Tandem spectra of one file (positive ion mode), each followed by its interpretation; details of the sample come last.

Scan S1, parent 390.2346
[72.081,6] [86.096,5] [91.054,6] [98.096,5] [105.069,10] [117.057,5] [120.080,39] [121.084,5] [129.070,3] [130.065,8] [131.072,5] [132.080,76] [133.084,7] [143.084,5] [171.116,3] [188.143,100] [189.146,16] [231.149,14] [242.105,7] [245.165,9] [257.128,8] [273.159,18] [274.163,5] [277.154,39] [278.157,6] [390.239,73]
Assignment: Tentative composition C21H32N3O4+. (p = 0.78). It comes off at 394 s.
Annotated peaks: 72.081 C4H10N+; 86.096 C5H12N+; 91.054 C7H7+; 98.096 C6H12N+; 105.069 C8H9+; 120.080 C8H10N+; 130.065 C9H8N+; 132.080 C9H10N+; 143.084 C11H11+; 188.143 C13H18N+; 231.149 C14H19N2O+; 245.165 C15H21N2O+; 257.128 C15H17N2O2+; 273.159 C16H21N2O2+; 277.154 C15H21N2O3+; 390.239 precursor

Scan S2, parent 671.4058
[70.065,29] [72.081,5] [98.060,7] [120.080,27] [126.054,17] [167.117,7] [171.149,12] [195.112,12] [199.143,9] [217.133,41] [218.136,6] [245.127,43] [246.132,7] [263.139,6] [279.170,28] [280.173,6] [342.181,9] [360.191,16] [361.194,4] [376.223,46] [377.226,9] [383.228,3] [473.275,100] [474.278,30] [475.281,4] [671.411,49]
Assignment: Tentatively CC(C)CC(NC(=O)C(Cc1ccccc1)NC(=O)C1CCCN1C(=O)C1CCCN1C(=O)C(NC(=O)C(N)C(C)C)C(C)C)C(=O)O or a related isomer (C35H54N6O7, [M+H]+). Class: Polypeptides. (p = 0.57). It comes off at 395 s.
Candidates for C35H54N6O7 [M+H]+, with the chance of each: CC(C)CC(NC(=O)C(Cc1ccccc1)NC(=O)C1CCCN1C(=O)C1CCCN1C(=O)C(NC(=O)C(N)C(C)C)C(C)C)C(=O)O, p=0.57; CCC(C)C(NC(=O)C(Cc1ccccc1)NC(=O)C1CCCN1C(=O)C1CCCN1C(=O)C(NC(=O)C(N)C(C)C)C(C)C)C(=O)O (in silico), p=0.05; something else, p=0.38
Annotated peaks: 70.065 C4H8N+; 72.081 C4H10N+; 98.060 C5H8NO+; 120.080 C8H10N+; 126.054 C6H8NO2+; 167.117 C9H15N2O+; 171.149 C9H19N2O+; 195.112 C10H15N2O2+; 199.143 C10H19N2O2+; 217.133 C13H17N2O+; 245.127 C14H17N2O2+; 263.139 C14H19N2O3+; 279.170 C15H23N2O3+; 342.181 C19H24N3O3+; 360.191 C19H26N3O4+; 376.223 C20H30N3O4+; 671.411 precursor

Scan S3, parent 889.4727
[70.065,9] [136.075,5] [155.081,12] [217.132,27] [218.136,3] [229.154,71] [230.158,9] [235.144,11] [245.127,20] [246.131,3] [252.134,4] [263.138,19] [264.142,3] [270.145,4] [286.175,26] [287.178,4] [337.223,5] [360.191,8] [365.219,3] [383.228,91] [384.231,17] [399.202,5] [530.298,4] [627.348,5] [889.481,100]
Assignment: Tentatively CCC(C)C(NC(=O)C1CCCN1C(=O)CNC(=O)C1CCCN1C(=O)C(Cc1ccccc1)NC(=O)C1CCCN1C(=O)C(Cc1ccc(O)cc1)NC(=O)C(N)C(C)C)C(=O)O or a related isomer (C46H64N8O10, [M+H]+). Class: Carboxylic acids and derivatives. (p = 0.51). It comes off at 398 s.
Candidates for C46H64N8O10 [M+H]+, with the chance of each: CCC(C)C(NC(=O)C1CCCN1C(=O)CNC(=O)C1CCCN1C(=O)C(Cc1ccccc1)NC(=O)C1CCCN1C(=O)C(Cc1ccc(O)cc1)NC(=O)C(N)C(C)C)C(=O)O, p=0.38; something else, p=0.62
Annotated peaks: 70.065 C4H8N+; 136.075 C8H10NO+; 155.081 C7H11N2O2+; 217.132 C13H17N2O+; 229.154 C11H21N2O3+; 235.144 C13H19N2O2+; 889.481 precursor

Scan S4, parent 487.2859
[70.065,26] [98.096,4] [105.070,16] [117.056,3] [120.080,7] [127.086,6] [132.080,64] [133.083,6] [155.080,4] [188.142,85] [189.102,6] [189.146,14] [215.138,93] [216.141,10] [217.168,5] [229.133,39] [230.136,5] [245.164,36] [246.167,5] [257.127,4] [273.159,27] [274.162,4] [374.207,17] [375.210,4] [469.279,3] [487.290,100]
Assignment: Likely formula C26H38N4O5 ([M+H]+, ion C26H39N4O5+). (p = 0.76). It comes off at 399 s.
Annotated peaks: 70.065 C4H8N+; 98.096 C6H12N+; 105.070 C8H9+; 120.080 C8H10N+; 127.086 C6H11N2O+; 132.080 C9H10N+; 155.080 C7H11N2O2+; 188.142 C13H18N+; 189.102 C11H13N2O+; 215.138 C10H19N2O3+; 217.168 C14H21N2+; 229.133 C14H17N2O+; 245.164 C15H21N2O+; 257.127 C15H17N2O2+; 273.159 C16H21N2O2+; 374.207 C20H28N3O4+; 487.290 precursor

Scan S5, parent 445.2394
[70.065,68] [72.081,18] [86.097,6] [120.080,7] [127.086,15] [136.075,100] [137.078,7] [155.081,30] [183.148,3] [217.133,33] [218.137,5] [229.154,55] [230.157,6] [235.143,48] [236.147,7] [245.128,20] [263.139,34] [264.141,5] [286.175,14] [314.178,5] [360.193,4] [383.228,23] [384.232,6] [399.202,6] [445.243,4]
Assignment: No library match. No confident formula. Small ions: 86.097 C5H12N+, 72.081 C4H10N+, 70.065 C4H8N+. Possible markers: 70.065 (proline immonium). It comes off at 400 s.

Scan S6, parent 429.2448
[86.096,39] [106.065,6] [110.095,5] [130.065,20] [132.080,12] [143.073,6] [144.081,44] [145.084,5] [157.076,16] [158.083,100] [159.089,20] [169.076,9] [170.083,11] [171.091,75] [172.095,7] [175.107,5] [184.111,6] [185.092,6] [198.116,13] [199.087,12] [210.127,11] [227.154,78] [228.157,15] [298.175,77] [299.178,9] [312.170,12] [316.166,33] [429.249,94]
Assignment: Likely formula C23H32N4O4 ([M+H]+, ion C23H33N4O4+). (p = 0.85). It comes off at 406 s.
Annotated peaks: 86.096 C5H12N+; 106.065 C7H8N+; 110.095 C7H12N+; 130.065 C9H8N+; 132.080 C9H10N+; 144.081 C10H10N+; 157.076 C10H9N2+; 169.076 C11H9N2+; 171.091 C11H11N2+; 175.107 C7H15N2O3+; 184.111 C13H14N+; 185.092 C8H13N2O3+; 199.087 C12H11N2O+; 210.127 C15H16N+; 227.154 C15H19N2+; 298.175 C14H24N3O4+; 312.170 C18H22N3O2+; 316.166 C17H22N3O3+; 429.249 precursor

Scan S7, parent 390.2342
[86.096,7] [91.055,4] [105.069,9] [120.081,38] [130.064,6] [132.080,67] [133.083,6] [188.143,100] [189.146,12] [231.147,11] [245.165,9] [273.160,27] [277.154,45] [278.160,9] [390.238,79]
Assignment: Tentative composition C21H32N3O4+. (p = 0.78). It comes off at 423 s.
Annotated peaks: 86.096 C5H12N+; 91.055 C7H7+; 105.069 C8H9+; 120.081 C8H10N+; 130.064 C9H8N+; 132.080 C9H10N+; 188.143 C13H18N+; 231.147 C14H19N2O+; 245.165 C15H21N2O+; 273.160 C16H21N2O2+; 277.154 C15H21N2O3+; 390.238 precursor

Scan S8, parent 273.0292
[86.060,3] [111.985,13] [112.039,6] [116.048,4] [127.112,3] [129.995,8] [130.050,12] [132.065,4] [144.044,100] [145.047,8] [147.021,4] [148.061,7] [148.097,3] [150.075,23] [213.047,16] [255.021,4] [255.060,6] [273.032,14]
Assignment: Likely formula C13H8N2O3S ([M+H]+, ion C13H9N2O3S+). (p = 0.70). It comes off at 425 s.
Candidates for C13H8N2O3S [M+H]+, with the chance of each: Indolokine A5, O=C(O)c1csc(C(=O)c2c[nH]c3ccccc23)n1, p=0.18; 1H-indole-3-carbonyl 1,3-thiazole-4-carboxylate, O=C(OC(=O)c1c[nH]c2ccccc12)c1cscn1, p=0.09; something else, p=0.73
Annotated peaks: 111.985 C4H2NOS+; 129.995 C4H4NO2S+; 144.044 C9H6NO+; 273.032 precursor

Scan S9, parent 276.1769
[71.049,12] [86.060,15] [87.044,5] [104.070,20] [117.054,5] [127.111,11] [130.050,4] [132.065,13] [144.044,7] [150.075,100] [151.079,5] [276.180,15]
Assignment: Tentative composition C13H26NO5+. (p = 0.82). It comes off at 427 s.
Annotated peaks: 71.049 C4H7O+; 86.060 C4H8NO+; 87.044 C4H7O2+; 104.070 C4H10NO2+; 117.054 C5H9O3+; 127.111 C8H15O+; 130.050 C5H8NO3+; 132.065 C5H10NO3+; 150.075 C5H12NO4+; 276.180 precursor

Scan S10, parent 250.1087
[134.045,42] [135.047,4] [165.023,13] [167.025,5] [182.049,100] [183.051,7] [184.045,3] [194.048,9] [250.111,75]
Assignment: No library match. Ranked ion formulas (unconfirmed): C10H20NO4S+ (score 0.11, explains 77%). It comes off at 434 s.

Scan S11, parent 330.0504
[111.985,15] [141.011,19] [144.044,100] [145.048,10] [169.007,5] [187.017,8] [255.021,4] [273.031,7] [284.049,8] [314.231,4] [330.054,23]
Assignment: [M+H]+ of C15H11N3O4S, probably Indolokine A3, O=C(O)CNC(=O)c1csc(C(=O)c2c[nH]c3ccccc23)n1. Class: Carboxylic acids and derivatives. (p = 0.73). It comes off at 439 s.
Candidates for C15H11N3O4S [M+H]+, with the chance of each: Indolokine A3, O=C(O)CNC(=O)c1csc(C(=O)c2c[nH]c3ccccc23)n1, p=0.73; something else, p=0.27
Annotated peaks: 111.985 C4H2NOS+; 141.011 C5H5N2OS+; 144.044 C9H6NO+ from *C(=O)c1c[nH]c2ccccc12; 169.007 C6H5N2O2S+; 273.031 C13H9N2O3S+ loss of C2H3NO; 284.049 C14H10N3O2S+ loss of CH2O2; 330.054 precursor

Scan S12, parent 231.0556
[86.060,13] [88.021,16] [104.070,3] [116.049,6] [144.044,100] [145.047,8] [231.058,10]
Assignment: Tentatively 3-(4,5-dihydro-1,3-thiazole-2-carbonyl)-1H-indole, O=C(C1=NCCS1)c1c[nH]c2ccccc12 (C12H10N2OS, [M+H]+). Class: Indoles and derivatives. (p = 0.56). It comes off at 445 s.
Candidates for C12H10N2OS [M+H]+, with the chance of each: 3-(4,5-dihydro-1,3-thiazole-2-carbonyl)-1H-indole, O=C(C1=NCCS1)c1c[nH]c2ccccc12, p=0.56; something else, p=0.44
Annotated peaks: 88.021 C3H6NS+; 116.049 C8H6N+; 144.044 C9H6NO+ loss of C3H5NS; 231.058 precursor

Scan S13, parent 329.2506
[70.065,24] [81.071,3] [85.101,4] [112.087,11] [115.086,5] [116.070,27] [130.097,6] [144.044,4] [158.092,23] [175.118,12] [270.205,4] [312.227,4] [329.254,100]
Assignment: Likely formula C16H32N4O3 ([M+H]+, ion C16H33N4O3+). (p = 0.77). It comes off at 450 s.
Annotated peaks: 70.065 C4H8N+; 81.071 C6H9+; 85.101 C6H13+; 112.087 C5H10N3+; 115.086 C5H11N2O+; 116.070 C5H10NO2+; 130.097 C5H12N3O+; 144.044 C9H6NO+; 158.092 C6H12N3O2+; 175.118 C6H15N4O2+; 270.205 C15H28NO3+ loss of CH5N3; 312.227 C16H30N3O3+ loss of NH3; 329.254 precursor

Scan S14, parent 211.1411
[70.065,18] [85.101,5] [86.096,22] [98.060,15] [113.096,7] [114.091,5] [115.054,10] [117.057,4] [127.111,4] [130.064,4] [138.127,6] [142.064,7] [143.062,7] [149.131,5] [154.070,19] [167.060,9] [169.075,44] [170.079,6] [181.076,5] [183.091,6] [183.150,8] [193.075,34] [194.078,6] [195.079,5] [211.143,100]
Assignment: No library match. No confident formula. Small ions: 86.096 C5H12N+, 85.101 C6H13+, 70.065 C4H8N+. Possible markers: 86.096 (leucine or isoleucine immonium), 70.065 (proline immonium). It comes off at 450 s.

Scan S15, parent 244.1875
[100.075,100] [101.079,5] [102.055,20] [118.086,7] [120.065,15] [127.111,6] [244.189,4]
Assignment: Likely formula C13H25NO3 ([M+H]+, ion C13H26NO3+). (p = 0.89). It comes off at 457 s.
Annotated peaks: 100.075 C5H10NO+; 102.055 C4H8NO2+; 118.086 C5H12NO2+; 120.065 C4H10NO3+; 127.111 C8H15O+; 244.189 precursor

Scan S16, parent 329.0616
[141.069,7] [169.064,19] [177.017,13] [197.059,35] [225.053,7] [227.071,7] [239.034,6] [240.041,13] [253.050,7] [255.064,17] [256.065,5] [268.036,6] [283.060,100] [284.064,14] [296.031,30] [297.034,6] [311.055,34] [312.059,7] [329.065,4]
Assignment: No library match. Ranked ion formulas (unconfirmed): C15H14NaO7+ (score 0.73, explains 97%). If right, neutral C15H14O7, [M+Na]+. If C15H14NaO7+: main product ions: 311.055 C15H12NaO6+, 283.060 C14H12NaO5+, 253.050 C15H9O4+, 227.071 C14H11O3+, 197.059 C13H9O2+, 177.017 C9H5O4+, 169.064 C12H9O+, 141.069 C11H9+. It comes off at 464 s.

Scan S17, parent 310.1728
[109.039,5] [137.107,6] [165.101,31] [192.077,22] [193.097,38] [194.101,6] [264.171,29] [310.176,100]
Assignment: Likely formula C15H23N3O4 ([M+H]+, ion C15H24N3O4+). A better scan would help confirm this. (p = 0.85). It comes off at 480 s.
Annotated peaks: 109.039 C5H5N2O+; 137.107 C8H13N2+; 165.101 C9H13N2O+; 192.077 C9H10N3O2+; 193.097 C10H13N2O2+; 264.171 C14H22N3O2+ loss of CH2O2; 310.176 precursor

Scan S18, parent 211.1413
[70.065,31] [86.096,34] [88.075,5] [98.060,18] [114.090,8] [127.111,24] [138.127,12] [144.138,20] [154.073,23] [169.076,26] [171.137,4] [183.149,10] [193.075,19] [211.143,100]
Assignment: Tentatively Cyclo(proline-leucine), CC(C)CC1NC(=O)C2CCCN2C1=O or a related isomer (C11H18N2O2, [M+H]+). Class: Carboxylic acids and derivatives. (p = 0.69). It comes off at 483 s.
Candidates for C11H18N2O2 [M+H]+, with the chance of each: Cyclo(proline-leucine), CC(C)CC1NC(=O)C2CCCN2C1=O, p=0.69; something else, p=0.31
Annotated peaks: 70.065 C4H8N+; 86.096 C5H12N+; 88.075 C4H10NO+; 98.060 C5H8NO+; 114.090 C6H12NO+ loss of C5H7NO; 127.111 C8H15O+ loss of C3H4N2O; 138.127 C9H16N+ loss of C2H3NO2; 144.138 C8H18NO+ loss of C3HNO; 171.137 C10H19O2+ loss of CN2; 183.149 C10H19N2O+ loss of CO; 211.143 precursor

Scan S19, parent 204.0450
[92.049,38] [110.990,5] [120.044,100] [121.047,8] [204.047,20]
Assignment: Tentative composition C11H10NOS+. (p = 0.75). It comes off at 487 s.
Annotated peaks: 92.049 C6H6N+; 110.990 C5H3OS+ loss of C6H7N; 120.044 C7H6NO+ loss of C4H4S; 204.047 precursor

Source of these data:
Sample origin: Burkholderia
Instrument: impact
Time: 48 h
Medium: LB
Strain: Burkholderia cenocepacia K56-2
Extract: ethyl acetate
Title: Burkholderia trimethoprim LB
Tags: Burkholderia, Trimethoprim
